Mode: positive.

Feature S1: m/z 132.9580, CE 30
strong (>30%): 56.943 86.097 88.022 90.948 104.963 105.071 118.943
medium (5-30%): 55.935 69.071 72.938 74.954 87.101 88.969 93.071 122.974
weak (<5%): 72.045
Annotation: Likely inorganic or metal-containing ion. The spectrum may be mixed. Retention 6.6 min.

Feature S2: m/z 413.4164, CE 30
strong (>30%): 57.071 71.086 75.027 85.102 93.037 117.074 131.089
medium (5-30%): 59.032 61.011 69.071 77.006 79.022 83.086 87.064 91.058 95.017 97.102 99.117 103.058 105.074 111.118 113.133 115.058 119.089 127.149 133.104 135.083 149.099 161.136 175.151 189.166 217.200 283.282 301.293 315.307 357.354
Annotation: Small ions: 113.133 C8H17+, 111.118 C8H15+, 99.117 C7H15+, 97.102 C7H13+, 85.102 C6H13+, 83.086 C6H11+, 71.086 C5H11+. Retention 6.6 min.

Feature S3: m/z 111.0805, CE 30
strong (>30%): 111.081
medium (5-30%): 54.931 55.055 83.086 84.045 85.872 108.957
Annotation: Ion formula probably C7H11O+. Retention 6.6 min.
Annotated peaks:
- 111.081: precursor
- 83.086: C6H11+
- 55.055: C4H7+
Candidates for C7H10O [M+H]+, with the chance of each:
- 2,3-dimethylpenta-3,4-dienal, C=C=C(C)C(C)C=O 14%
- hepta-5,6-dienal, C=C=CCCCC=O 4%
- none of these 82%

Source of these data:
Source: Homo sapiens
Instrument: Agilent 6545 QTOF
Preparation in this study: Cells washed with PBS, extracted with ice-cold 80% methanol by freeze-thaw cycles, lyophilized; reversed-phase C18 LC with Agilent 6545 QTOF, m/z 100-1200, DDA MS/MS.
Material: breast cancer cells
Strain: MDA-MB-231
Genotype: control (empty vector)
Extract: 80% methanol
Sample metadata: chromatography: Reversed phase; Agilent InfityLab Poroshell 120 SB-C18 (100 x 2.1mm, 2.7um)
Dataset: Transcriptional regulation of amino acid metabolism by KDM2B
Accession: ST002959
